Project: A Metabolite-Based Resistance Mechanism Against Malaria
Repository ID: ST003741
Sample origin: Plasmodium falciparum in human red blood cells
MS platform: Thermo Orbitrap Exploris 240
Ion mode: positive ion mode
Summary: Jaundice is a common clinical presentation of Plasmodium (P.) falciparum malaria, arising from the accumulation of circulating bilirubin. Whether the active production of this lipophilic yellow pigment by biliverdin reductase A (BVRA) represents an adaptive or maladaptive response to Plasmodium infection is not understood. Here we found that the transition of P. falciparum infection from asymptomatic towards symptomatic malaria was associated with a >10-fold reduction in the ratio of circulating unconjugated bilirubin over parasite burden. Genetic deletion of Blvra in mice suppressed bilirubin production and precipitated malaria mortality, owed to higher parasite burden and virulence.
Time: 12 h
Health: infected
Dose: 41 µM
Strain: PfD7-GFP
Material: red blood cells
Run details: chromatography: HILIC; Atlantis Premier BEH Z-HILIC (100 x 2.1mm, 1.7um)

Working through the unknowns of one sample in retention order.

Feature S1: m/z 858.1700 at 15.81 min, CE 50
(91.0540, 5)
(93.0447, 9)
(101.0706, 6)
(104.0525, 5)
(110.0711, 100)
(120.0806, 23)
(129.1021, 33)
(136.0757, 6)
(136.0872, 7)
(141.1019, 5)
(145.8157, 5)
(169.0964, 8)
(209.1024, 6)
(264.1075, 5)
Small ions: 136.0872 C7H10N3+, 136.0757 C8H10NO+, 129.1021 C6H13N2O+, 120.0806 C8H10N+, 110.0711 C5H8N3+, 101.0706 C4H9N2O+, 93.0447 C5H5N2+. Commonly read as 120.0806 (phenylalanine immonium), 110.0711 (histidine immonium), though other structures fit. The spectrum may be mixed.

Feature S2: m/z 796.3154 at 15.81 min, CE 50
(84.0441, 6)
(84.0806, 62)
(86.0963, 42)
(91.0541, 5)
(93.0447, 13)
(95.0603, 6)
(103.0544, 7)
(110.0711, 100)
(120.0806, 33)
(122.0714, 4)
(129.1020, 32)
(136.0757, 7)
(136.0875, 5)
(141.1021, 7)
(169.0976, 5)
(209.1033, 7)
Small ions: 141.1021 C7H13N2O+, 136.0757 C8H10NO+, 129.1020 C6H13N2O+, 120.0806 C8H10N+, 110.0711 C5H8N3+, 103.0544 C8H7+, 95.0603 C5H7N2+, 93.0447 C5H5N2+, 91.0541 C7H7+, 86.0963 C5H12N+, 84.0806 C5H10N+, 84.0441 C4H6NO+. Commonly read as 120.0806 (phenylalanine immonium), 110.0711 (histidine immonium), 86.0963 (leucine or isoleucine immonium), though other structures fit. The spectrum may be mixed.

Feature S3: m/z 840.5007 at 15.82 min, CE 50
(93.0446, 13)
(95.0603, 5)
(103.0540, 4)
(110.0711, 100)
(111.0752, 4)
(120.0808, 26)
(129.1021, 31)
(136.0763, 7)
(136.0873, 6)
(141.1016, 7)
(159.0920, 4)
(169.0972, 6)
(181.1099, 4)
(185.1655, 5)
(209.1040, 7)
Small ions: 169.0972 C8H13N2O2+, 141.1016 C7H13N2O+, 129.1021 C6H13N2O+, 120.0808 C8H10N+, 110.0711 C5H8N3+, 95.0603 C5H7N2+, 93.0446 C5H5N2+. Commonly read as 120.0808 (phenylalanine immonium), 110.0711 (histidine immonium), though other structures fit. The spectrum may be mixed.

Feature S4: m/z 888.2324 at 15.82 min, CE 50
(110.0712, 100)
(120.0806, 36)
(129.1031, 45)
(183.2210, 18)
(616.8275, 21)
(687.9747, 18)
Small ions: 120.0806 C8H10N+, 110.0712 C5H8N3+. Commonly read as 120.0806 (phenylalanine immonium), 110.0712 (histidine immonium), though other structures fit. The spectrum may be mixed.

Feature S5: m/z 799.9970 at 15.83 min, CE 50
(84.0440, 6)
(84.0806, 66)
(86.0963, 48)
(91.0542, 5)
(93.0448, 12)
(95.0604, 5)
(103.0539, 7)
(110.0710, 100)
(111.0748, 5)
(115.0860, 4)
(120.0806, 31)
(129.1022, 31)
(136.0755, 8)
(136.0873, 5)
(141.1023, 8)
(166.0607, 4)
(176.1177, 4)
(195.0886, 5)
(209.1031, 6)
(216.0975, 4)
Small ions: 141.1023 C7H13N2O+, 136.0755 C8H10NO+, 129.1022 C6H13N2O+, 120.0806 C8H10N+, 110.0710 C5H8N3+, 103.0539 C8H7+, 95.0604 C5H7N2+, 93.0448 C5H5N2+, 91.0542 C7H7+, 86.0963 C5H12N+, 84.0806 C5H10N+, 84.0440 C4H6NO+. Commonly read as 120.0806 (phenylalanine immonium), 110.0710 (histidine immonium), 86.0963 (leucine or isoleucine immonium), though other structures fit. The spectrum may be mixed.

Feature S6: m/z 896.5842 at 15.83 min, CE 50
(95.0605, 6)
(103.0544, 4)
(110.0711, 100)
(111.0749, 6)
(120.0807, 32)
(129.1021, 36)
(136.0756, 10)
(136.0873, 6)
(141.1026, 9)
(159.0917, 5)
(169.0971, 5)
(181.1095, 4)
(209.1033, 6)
Small ions: 169.0971 C8H13N2O2+, 136.0756 C8H10NO+, 129.1021 C6H13N2O+, 120.0807 C8H10N+, 110.0711 C5H8N3+, 95.0605 C5H7N2+. Commonly read as 120.0807 (phenylalanine immonium), 110.0711 (histidine immonium), though other structures fit. The spectrum may be mixed.

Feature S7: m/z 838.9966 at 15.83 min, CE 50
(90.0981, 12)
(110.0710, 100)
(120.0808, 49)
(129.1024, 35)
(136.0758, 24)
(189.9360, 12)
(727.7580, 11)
Small ions: 136.0758 C8H10NO+, 129.1024 C6H13N2O+, 120.0808 C8H10N+, 110.0710 C5H8N3+. Commonly read as 136.0758 (tyrosine immonium), 120.0808 (phenylalanine immonium), 110.0710 (histidine immonium), though other structures fit. The spectrum may be mixed.

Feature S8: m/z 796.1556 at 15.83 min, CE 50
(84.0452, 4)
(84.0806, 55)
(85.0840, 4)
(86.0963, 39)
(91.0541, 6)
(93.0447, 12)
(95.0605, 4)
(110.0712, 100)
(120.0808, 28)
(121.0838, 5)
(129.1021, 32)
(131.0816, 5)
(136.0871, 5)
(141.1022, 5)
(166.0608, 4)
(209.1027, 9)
Small ions: 141.1022 C7H13N2O+, 136.0871 C7H10N3+, 129.1021 C6H13N2O+, 120.0808 C8H10N+, 110.0712 C5H8N3+, 93.0447 C5H5N2+, 91.0541 C7H7+, 86.0963 C5H12N+, 84.0806 C5H10N+. Commonly read as 120.0808 (phenylalanine immonium), 110.0712 (histidine immonium), 86.0963 (leucine or isoleucine immonium), though other structures fit. The spectrum may be mixed.

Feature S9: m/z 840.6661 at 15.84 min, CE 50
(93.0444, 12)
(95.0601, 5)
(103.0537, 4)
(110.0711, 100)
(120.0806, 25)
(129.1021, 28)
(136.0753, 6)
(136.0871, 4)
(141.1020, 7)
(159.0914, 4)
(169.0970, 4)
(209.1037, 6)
Reads as multiply charged ion. This ion alone may not settle the call. (p = 0.90) The spectrum may be mixed.

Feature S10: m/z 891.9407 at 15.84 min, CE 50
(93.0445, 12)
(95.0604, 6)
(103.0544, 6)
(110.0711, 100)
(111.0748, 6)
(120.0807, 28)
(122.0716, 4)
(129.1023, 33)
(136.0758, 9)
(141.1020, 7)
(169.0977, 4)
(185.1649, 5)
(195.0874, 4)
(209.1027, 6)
Small ions: 141.1020 C7H13N2O+, 136.0758 C8H10NO+, 129.1023 C6H13N2O+, 120.0807 C8H10N+, 110.0711 C5H8N3+, 103.0544 C8H7+, 95.0604 C5H7N2+, 93.0445 C5H5N2+. Commonly read as 120.0807 (phenylalanine immonium), 110.0711 (histidine immonium), though other structures fit. The spectrum may be mixed.

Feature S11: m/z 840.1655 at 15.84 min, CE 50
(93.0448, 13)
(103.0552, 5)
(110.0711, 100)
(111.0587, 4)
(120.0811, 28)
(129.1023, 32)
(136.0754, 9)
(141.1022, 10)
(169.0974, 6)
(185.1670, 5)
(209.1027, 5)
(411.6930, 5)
Small ions: 169.0974 C8H13N2O2+, 141.1022 C7H13N2O+, 136.0754 C8H10NO+, 129.1023 C6H13N2O+, 120.0811 C8H10N+, 110.0711 C5H8N3+, 93.0448 C5H5N2+. Commonly read as 120.0811 (phenylalanine immonium), 110.0711 (histidine immonium), though other structures fit. The spectrum may be mixed.

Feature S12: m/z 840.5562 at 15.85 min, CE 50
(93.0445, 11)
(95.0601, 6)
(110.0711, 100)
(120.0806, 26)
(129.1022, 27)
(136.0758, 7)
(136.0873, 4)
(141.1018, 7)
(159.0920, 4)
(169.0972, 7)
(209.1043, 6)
Small ions: 169.0972 C8H13N2O2+, 141.1018 C7H13N2O+, 136.0758 C8H10NO+, 129.1022 C6H13N2O+, 120.0806 C8H10N+, 110.0711 C5H8N3+, 95.0601 C5H7N2+, 93.0445 C5H5N2+. Commonly read as 120.0806 (phenylalanine immonium), 110.0711 (histidine immonium), though other structures fit. The spectrum may be mixed.

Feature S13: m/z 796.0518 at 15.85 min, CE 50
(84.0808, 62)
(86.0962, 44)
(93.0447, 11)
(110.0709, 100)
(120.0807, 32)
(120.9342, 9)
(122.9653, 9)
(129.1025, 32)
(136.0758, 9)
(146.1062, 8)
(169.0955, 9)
Small ions: 136.0758 C8H10NO+, 129.1025 C6H13N2O+, 120.0807 C8H10N+, 110.0709 C5H8N3+, 93.0447 C5H5N2+, 86.0962 C5H12N+, 84.0808 C5H10N+. Commonly read as 120.0807 (phenylalanine immonium), 110.0709 (histidine immonium), 86.0962 (leucine or isoleucine immonium), though other structures fit.

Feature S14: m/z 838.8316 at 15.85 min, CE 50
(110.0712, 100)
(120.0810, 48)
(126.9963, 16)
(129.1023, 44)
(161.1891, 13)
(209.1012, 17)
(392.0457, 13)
Small ions: 129.1023 C6H13N2O+, 120.0810 C8H10N+, 110.0712 C5H8N3+. Commonly read as 120.0810 (phenylalanine immonium), 110.0712 (histidine immonium), though other structures fit. The spectrum may be mixed.

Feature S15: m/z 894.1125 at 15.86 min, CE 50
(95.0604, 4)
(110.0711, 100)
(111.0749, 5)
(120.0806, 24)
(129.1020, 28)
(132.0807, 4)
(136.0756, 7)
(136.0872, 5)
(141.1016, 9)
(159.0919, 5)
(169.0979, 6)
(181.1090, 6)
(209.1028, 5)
Small ions: 136.0756 C8H10NO+, 129.1020 C6H13N2O+, 120.0806 C8H10N+, 110.0711 C5H8N3+. Commonly read as 120.0806 (phenylalanine immonium), 110.0711 (histidine immonium), though other structures fit. The spectrum may be mixed.
